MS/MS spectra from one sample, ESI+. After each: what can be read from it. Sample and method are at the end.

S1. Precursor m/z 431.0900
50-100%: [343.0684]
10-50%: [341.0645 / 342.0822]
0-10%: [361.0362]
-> Ranked ion formulas (unconfirmed): C20H19N2O7S+ (score 0.33, explains 95%). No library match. Retention time: 3095 s.

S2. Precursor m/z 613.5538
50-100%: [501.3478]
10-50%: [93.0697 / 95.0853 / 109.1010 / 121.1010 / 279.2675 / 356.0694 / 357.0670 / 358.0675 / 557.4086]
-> Low-mass fragments fit 121.1010 C9H13+, 109.1010 C8H13+, 95.0853 C7H11+, 93.0697 C7H9+. No formula scored well. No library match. Retention time: 3629 s.

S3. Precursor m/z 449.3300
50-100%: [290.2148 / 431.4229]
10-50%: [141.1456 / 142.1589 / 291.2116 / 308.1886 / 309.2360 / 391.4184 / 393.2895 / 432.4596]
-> Low-mass fragments fit 142.1589 C9H20N+. No formula scored well. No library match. Retention time: 3007 s.

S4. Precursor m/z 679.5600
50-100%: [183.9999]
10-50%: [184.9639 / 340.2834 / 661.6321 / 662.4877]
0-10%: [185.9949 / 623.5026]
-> Ranked ion formulas (unconfirmed): C38H80O7P+ (score 0.21, explains 52%). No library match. Retention time: 2940 s.

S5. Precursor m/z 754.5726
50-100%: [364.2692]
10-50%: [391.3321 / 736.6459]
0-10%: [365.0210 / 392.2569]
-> Best ion formula, uncertain: C43H81NO7P+. This scan alone may not settle the call. Retention time: 3610 s.

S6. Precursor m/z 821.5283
50-100%: [120.9658 / 339.2885 [C21H39O3+] / 363.2885 [C23H39O3+]]
10-50%: [95.0854 [C7H11+] / 195.0023 [C3H9NaO6P+] / 337.2726 [C21H37O3+] / 365.3039 [C23H41O3+] / 385.2701 / 459.2471 [C21H41NaO7P+] / 483.2465 [C23H41NaO7P+]]
-> Best ion formula, uncertain: C44H79NaO10P+. Retention time: 2938 s.

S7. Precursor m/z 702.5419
50-100%: [364.2835 [C22H38NO3+]]
10-50%: [339.3211 / 392.3383 / 684.5969]
0-10%: [311.2826 / 364.9861 / 390.3313]
-> Likely formula C39H76NO7P ([M+H]+, ion C39H77NO7P+). Likely class: Glycerophospholipids. This scan alone may not settle the call. Estimated probability 0.92. Retention time: 3556 s.

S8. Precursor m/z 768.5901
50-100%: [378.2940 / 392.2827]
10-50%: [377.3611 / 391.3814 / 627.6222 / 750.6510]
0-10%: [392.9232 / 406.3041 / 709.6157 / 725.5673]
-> Ion formula C44H83NO7P+; adduct and structure open. This scan alone may not settle the call. Retention time: 3691 s.

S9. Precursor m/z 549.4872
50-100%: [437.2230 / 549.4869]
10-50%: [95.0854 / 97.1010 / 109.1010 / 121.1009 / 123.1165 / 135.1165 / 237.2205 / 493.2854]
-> Low-mass fragments fit 135.1165 C10H15+, 123.1165 C9H15+, 121.1009 C9H13+, 109.1010 C8H13+, 97.1010 C7H13+, 95.0854 C7H11+. No formula scored well. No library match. Retention time: 2792 s.

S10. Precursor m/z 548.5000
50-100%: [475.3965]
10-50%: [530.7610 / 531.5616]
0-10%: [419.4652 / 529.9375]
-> Best ion formula, uncertain: C35H66NO3+. This scan alone may not settle the call. Much of the strong signal is not assigned to this ion. Retention time: 3783 s.

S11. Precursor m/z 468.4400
50-100%: [368.3863 [C24H50NO+]]
10-50%: [311.3367 / 328.3576 [C21H46NO+]]
0-10%: [369.0734 / 412.4327]
-> [M+H]+ of C29H57NO3; a weak lead is CCCCCCCCCCCCCCCCCC(=O)OCCN1C(C)(C)CC(O)CC1(C)C or something close to it. This scan alone may not settle the call. Estimated probability 0.69. Retention time: 3159 s.
Possible structures for C29H57NO3 [M+H]+ (probability): CCCCCCCCCCCCCCCCCC(=O)OCCN1C(C)(C)CC(O)CC1(C)C: 69%; not listed: 31%

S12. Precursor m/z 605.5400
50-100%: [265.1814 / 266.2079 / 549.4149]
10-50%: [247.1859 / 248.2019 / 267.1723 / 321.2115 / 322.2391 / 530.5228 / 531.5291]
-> Best ion formula, uncertain: C39H71O4+. What was isolated is the M+2 isotope of that ion. Retention time: 3082 s.

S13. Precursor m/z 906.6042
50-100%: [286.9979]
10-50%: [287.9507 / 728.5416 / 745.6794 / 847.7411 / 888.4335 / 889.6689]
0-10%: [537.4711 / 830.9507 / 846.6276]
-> Best ion formula, uncertain: C47H89NO13P+. Retention time: 3131 s.

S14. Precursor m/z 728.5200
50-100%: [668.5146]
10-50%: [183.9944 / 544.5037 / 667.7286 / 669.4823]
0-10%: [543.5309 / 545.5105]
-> Ranked ion formulas (unconfirmed): C40H75NO8P+ (score 0.72, explains 82%). If right, neutral C40H74NO8P, [M+H]+. Under C40H75NO8P+: fragments: 669.4823 C38H70O7P+, 545.5105 C33H69O5+. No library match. Retention time: 2944 s.

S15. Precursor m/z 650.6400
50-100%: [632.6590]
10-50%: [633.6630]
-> Reads as inorganic or metal-containing ion. Estimated probability 0.65. Retention time: 3864 s.

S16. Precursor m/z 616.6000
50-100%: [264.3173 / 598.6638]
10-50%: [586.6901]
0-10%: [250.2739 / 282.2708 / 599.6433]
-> Ion formula C41H78NO2+; adduct and structure open. This scan alone may not settle the call. Much of the strong signal is not assigned to this ion. Retention time: 3805 s.

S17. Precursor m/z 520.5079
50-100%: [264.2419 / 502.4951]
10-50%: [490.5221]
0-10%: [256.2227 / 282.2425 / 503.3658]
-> Ion formula C34H66NO2+; adduct and structure open. This scan alone may not settle the call. Much of the strong signal is not assigned to this ion. Retention time: 3055 s.

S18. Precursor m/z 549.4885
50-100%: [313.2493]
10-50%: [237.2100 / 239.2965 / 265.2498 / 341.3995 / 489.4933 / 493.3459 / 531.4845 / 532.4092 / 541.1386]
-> Ion formula C35H65O4+; adduct and structure open. This scan alone may not settle the call. Much of the strong signal is not assigned to this ion. Retention time: 2854 s.

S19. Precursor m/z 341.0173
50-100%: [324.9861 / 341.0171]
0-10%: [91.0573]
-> Ranked ion formulas (unconfirmed): C14H14ClN2O2S2+ (score 0.27, explains 87%). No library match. Retention time: 3093 s.

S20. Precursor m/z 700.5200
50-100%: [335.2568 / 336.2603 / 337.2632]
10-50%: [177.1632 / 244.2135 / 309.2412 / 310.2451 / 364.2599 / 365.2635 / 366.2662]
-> No formula scored well. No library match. Retention time: 3329 s.

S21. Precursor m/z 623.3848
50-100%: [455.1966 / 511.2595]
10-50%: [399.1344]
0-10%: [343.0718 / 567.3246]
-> Ranked ion formulas (unconfirmed): C38H56O5P+ (score 0.31, explains 100%). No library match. Retention time: 2745 s.

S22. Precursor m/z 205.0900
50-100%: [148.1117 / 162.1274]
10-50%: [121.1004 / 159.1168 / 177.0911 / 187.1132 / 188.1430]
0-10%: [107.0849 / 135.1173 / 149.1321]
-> Low-mass fragments fit 159.1168 C12H15+. No formula scored well. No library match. Retention time: 3214 s.

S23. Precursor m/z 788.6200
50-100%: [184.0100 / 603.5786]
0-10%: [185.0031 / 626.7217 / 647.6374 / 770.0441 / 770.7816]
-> Best ion formula, uncertain: C44H87NO8P+. Retention time: 3769 s.

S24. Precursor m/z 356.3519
50-100%: [103.0752 [C5H11O2+] / 294.3147 [C20H40N+ loss of C2H6O2] / 326.3410 [C21H44NO+ loss of CH2O] / 338.3418 [C22H44NO+ loss of H2O]]
10-50%: [95.0854 [C7H11+] / 104.0786 / 135.1168 [C10H15+] / 286.0088 / 303.3032 [C22H39+ loss of 2 H2O + NH3] / 321.3141 [C22H41O+ loss of H2O + NH3]]
-> Likely formula C22H45NO2 ([M+H]+, ion C22H46NO2+). This scan alone may not settle the call. Estimated probability 0.76. Retention time: 2823 s.

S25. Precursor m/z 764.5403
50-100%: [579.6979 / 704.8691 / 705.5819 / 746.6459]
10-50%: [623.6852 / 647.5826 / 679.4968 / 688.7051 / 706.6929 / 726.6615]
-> Best ion formula, uncertain: C40H79NO10P+. This scan alone may not settle the call. Retention time: 2895 s.

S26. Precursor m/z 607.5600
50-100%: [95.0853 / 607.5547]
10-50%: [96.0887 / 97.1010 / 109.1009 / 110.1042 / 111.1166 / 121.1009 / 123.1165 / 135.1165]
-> Low-mass fragments fit 135.1165 C10H15+, 123.1165 C9H15+, 121.1009 C9H13+, 111.1166 C8H15+, 109.1009 C8H13+, 97.1010 C7H13+, 95.0853 C7H11+. No formula scored well. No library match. Retention time: 3265 s.

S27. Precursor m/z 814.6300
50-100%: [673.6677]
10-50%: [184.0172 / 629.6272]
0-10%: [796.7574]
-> Best ion formula, uncertain: C46H89NO8P+. Retention time: 3800 s.

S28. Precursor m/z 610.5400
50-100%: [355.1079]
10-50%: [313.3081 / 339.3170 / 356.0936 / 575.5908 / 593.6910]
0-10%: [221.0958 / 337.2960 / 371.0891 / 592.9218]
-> Reads as siloxane background ion. This scan alone may not settle the call. Estimated probability 0.93. Retention time: 3628 s.

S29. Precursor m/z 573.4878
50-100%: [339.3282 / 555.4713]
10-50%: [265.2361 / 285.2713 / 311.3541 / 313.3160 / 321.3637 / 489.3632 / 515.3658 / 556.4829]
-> Best ion formula, uncertain: C37H65O4+. Retention time: 2718 s.

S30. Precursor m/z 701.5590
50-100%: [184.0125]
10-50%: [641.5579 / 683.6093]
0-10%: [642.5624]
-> Ranked ion formulas (unconfirmed): C39H78N2O6P+ (score 0.13, explains 71%). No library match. Retention time: 2945 s.

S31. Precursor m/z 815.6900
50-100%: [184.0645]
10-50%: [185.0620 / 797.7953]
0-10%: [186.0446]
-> A weak lead: SM 42:2;O2, C47H93N2O6P, [M+H]+. What was isolated is the M+2 isotope of that ion. Estimated probability 0.54. Retention time: 3674 s.

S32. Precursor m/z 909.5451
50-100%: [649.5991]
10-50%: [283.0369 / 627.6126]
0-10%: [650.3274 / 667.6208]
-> Best ion formula, uncertain: C47H83NaO13P+. This ion alone may not settle the call. Retention time: 3012 s.

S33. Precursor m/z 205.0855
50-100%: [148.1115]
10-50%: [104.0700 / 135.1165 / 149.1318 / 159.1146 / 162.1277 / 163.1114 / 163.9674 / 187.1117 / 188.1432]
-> No formula scored well. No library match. Retention time: 3335 s.

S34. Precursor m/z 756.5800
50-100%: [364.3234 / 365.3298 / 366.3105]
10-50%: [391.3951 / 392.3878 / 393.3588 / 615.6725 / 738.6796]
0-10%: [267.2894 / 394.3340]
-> Ranked ion formulas (unconfirmed): C43H84NO5P2+ (score 0.14, explains 68%). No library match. Retention time: 3617 s.

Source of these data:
Species: Homo sapiens
Acquired on: LTQ Orbitrap Velos
Method: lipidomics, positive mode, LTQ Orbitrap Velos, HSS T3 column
Time: 36 h
Extract: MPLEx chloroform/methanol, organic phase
Material: primary human airway epithelial cells
Treatment: mock infection
Data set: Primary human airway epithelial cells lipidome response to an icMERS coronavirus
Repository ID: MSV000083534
